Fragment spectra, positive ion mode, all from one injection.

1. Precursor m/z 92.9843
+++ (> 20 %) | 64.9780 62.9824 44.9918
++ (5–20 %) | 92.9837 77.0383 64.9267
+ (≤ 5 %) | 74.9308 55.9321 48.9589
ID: Likely inorganic or metal-containing ion.

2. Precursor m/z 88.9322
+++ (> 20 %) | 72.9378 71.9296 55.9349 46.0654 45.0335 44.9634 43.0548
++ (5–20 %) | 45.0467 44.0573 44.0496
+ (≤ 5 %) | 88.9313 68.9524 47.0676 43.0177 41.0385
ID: Reads as iron adduct ion (FeHO2+).

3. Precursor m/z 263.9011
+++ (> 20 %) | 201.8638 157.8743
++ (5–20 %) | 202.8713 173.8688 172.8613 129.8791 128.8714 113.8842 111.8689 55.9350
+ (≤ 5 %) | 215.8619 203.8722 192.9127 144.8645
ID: Likely inorganic or metal-containing ion.

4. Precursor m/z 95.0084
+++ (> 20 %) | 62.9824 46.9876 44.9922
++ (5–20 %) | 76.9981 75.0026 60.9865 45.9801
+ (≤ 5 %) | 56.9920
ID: Likely inorganic or metal-containing ion.

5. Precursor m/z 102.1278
+++ (> 20 %) | 102.1280 [C6H16N+ precursor] 74.0964 [C4H12N+] 58.0652 [C3H8N+] 46.0654 [C2H8N+]
++ (5–20 %) | 83.9292 73.9348 72.9373 72.0807 [C4H10N+] 57.9342 57.0685 55.9571 46.0296 44.0497 [C2H6N+] 41.0393 [C3H5+]
+ (≤ 5 %) | 87.0686 71.9498 69.9563 59.0729 56.0496 44.0253 42.0422
ID: Likely Triethylamine, CCN(CC)CC (C6H15N, [M+H]+).
Ranked candidates for C6H15N [M+H]+: Triethylamine, CCN(CC)CC 79% | other 21%

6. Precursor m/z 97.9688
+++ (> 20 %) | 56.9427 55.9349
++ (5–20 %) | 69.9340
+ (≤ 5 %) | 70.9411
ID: Likely inorganic or metal-containing ion.

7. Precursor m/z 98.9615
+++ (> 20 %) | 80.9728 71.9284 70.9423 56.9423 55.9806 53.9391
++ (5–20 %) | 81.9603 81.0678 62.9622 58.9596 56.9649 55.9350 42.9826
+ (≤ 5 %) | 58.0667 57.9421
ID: Likely inorganic or metal-containing ion.

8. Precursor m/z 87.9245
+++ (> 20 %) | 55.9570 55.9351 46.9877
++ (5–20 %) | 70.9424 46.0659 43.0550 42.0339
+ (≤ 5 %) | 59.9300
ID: Likely inorganic or metal-containing ion.

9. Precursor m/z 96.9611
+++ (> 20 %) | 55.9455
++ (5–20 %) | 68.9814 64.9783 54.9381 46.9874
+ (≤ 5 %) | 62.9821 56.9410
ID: Likely inorganic or metal-containing ion.

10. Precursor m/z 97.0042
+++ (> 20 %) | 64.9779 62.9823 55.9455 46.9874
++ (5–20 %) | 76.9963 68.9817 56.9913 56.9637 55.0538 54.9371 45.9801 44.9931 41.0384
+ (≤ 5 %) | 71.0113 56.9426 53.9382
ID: Likely inorganic or metal-containing ion.

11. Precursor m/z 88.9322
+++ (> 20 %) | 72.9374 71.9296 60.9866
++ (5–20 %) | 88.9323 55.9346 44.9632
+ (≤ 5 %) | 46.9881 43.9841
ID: Likely inorganic or metal-containing ion.

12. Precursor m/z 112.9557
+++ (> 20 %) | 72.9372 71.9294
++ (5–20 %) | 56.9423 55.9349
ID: Likely inorganic or metal-containing ion.

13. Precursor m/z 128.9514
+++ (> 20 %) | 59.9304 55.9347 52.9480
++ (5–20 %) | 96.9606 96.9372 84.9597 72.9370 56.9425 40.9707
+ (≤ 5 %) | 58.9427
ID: Likely inorganic or metal-containing ion.

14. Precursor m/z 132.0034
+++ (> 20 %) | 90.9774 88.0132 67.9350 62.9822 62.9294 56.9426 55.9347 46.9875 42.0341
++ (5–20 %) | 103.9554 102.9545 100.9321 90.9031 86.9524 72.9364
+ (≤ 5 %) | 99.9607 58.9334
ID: Likely inorganic or metal-containing ion.

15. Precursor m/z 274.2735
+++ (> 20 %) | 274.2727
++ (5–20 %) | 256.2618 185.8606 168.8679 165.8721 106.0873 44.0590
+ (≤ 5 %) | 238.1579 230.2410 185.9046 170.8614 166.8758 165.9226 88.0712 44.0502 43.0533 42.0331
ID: Tentative composition C16H36NO2+. This spectrum alone may not be enough to confirm it.

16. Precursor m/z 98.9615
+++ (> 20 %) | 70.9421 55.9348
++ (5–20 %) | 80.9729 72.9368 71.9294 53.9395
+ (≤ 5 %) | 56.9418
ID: Likely inorganic or metal-containing ion.

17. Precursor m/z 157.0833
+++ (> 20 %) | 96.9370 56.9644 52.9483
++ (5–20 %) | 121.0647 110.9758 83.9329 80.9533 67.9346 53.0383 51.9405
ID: Likely inorganic or metal-containing ion.

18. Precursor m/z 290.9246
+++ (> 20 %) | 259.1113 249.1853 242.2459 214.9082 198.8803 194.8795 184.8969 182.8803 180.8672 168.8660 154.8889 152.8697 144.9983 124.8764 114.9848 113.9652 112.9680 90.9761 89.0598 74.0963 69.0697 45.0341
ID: Likely inorganic or metal-containing ion.

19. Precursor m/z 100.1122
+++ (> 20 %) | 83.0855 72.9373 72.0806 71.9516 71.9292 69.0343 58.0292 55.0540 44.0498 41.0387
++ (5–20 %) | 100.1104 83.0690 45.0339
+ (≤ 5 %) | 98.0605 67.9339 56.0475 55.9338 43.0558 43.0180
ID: Tentative composition C6H14N+. This spectrum alone may not be enough to confirm it.

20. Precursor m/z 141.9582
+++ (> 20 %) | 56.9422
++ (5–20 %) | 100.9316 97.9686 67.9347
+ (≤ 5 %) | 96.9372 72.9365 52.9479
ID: Likely inorganic or metal-containing ion.

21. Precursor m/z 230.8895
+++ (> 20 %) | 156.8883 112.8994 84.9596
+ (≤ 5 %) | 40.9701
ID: Likely inorganic or metal-containing ion.

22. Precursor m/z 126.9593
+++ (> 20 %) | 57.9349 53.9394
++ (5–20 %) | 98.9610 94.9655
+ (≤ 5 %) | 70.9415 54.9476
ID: Likely inorganic or metal-containing ion.

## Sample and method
Species: Homo sapiens
Mass spectrometer: 6545 Q-TOF LC/MS
Data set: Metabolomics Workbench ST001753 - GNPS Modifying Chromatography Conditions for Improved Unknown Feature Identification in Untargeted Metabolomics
Tags: GNPS
Accession: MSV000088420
